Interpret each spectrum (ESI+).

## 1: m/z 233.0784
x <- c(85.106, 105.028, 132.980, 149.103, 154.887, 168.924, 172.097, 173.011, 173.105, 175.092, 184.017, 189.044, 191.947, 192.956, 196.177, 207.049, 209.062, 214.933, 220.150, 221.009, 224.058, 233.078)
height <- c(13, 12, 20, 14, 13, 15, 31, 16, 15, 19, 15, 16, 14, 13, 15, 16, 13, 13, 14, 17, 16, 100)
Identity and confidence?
Tentative composition C11H14NaO4+. Another ion of the same compound would help confirm this. Some main peaks are unassigned, so the spectrum may be mixed. Retention 4.0 min.

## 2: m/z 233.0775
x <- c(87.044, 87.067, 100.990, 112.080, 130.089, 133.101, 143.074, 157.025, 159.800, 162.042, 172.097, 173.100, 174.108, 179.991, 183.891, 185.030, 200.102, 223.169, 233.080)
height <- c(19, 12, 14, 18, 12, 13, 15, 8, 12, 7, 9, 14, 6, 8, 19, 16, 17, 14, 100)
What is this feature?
Tentative composition C11H14NaO4+. Another ion of the same compound would help confirm this. Some main peaks are unassigned, so the spectrum may be mixed. Retention 4.0 min.

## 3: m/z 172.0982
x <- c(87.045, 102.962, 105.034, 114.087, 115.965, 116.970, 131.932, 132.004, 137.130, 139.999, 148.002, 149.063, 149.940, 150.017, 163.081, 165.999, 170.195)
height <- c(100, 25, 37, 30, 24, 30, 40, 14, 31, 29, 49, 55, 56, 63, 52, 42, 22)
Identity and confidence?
Tentative composition C8H14NO3+. This scan alone may not settle the call. Some main peaks are unassigned, so the spectrum may be mixed. Retention 3.9 min.

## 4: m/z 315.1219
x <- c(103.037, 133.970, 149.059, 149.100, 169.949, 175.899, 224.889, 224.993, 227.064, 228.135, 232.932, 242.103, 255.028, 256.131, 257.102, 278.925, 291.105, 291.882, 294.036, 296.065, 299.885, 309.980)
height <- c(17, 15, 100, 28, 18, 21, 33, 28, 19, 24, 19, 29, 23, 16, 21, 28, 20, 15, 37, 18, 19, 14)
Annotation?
Tentative composition C18H19O5+. This scan alone may not settle the call. Some main peaks are unassigned, so the spectrum may be mixed. Retention 4.1 min.

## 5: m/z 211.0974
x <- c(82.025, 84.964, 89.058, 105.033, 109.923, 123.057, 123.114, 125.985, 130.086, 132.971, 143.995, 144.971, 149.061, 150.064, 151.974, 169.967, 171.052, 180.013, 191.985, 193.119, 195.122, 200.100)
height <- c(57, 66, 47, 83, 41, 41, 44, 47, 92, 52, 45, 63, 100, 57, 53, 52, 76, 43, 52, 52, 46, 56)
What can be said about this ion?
Tentative composition C11H15O4+. Some main peaks are unassigned, so the spectrum may be mixed. Retention 3.8 min.

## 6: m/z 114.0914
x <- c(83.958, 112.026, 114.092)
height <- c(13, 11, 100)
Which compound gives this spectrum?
Tentative composition C6H12NO+. This scan alone may not settle the call. Retention 3.7 min.

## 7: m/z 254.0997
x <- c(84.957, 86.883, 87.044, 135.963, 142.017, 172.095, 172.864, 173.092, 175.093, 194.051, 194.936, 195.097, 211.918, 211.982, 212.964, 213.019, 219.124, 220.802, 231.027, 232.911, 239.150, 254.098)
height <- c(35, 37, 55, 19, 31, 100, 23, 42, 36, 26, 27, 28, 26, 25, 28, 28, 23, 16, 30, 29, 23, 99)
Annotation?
Ion formula C10H17NNaO5+; adduct and structure open. This scan alone may not settle the call. Some main peaks are unassigned, so the spectrum may be mixed. Retention 4.0 min.

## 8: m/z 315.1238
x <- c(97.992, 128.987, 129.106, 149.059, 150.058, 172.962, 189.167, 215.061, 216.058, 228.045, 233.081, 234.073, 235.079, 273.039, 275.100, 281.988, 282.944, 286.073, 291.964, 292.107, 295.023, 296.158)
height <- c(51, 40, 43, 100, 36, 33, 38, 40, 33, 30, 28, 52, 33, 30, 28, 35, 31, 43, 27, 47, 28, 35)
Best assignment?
Tentative composition C18H19O5+. This scan alone may not settle the call. Some main peaks are unassigned, so the spectrum may be mixed. Retention 4.0 min.

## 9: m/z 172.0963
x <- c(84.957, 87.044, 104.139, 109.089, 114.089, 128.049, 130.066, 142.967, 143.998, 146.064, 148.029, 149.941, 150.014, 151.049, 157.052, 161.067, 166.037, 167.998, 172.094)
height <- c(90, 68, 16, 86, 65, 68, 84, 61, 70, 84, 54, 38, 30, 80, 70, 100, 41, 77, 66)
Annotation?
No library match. Formula: undetermined. Small ions: 87.044 C4H7O2+. Retention 4.1 min.

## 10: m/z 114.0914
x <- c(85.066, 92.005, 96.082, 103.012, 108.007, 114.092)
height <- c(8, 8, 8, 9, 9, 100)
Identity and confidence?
Ion formula C6H12NO+; adduct and structure open. Retention 3.8 min.

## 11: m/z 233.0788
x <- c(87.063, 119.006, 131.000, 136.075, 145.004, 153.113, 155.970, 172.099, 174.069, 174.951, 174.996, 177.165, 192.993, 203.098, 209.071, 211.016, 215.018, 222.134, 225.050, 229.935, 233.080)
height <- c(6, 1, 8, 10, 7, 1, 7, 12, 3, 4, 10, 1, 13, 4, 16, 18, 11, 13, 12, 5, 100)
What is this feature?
Tentative composition C11H14NaO4+. Another ion of the same compound would help confirm this. Retention 4.0 min.

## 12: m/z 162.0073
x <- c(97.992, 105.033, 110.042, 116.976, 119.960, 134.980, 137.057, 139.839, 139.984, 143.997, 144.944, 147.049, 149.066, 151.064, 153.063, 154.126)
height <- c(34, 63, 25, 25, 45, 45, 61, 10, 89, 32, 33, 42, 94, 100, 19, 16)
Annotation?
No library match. Formula: undetermined. Mass differences fit H2O to 143.997, C3H6 to 119.960, CH2O2 + H2O to 97.992. Retention 3.8 min.

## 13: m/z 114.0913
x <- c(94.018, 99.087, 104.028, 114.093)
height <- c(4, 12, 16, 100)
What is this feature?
Tentative composition C6H12NO+. Retention 3.8 min.

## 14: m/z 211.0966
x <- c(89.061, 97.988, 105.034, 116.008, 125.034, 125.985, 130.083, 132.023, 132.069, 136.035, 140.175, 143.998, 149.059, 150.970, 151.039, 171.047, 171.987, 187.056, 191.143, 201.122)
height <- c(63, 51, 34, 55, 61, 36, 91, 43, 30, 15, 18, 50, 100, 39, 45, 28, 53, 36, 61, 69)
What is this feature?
Tentative composition C11H15O4+. This scan alone may not settle the call. Some main peaks are unassigned, so the spectrum may be mixed. Retention 3.9 min.

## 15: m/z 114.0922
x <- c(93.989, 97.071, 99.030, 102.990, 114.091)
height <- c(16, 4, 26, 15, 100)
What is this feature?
Tentative composition C6H12NO+. This scan alone may not settle the call. Retention 3.7 min.

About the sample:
Organism: Homo sapiens
MS platform: maXis (Bruker Daltonics maXis series)
Preparation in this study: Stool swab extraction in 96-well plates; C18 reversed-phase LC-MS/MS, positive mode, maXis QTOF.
Material: human stool
Data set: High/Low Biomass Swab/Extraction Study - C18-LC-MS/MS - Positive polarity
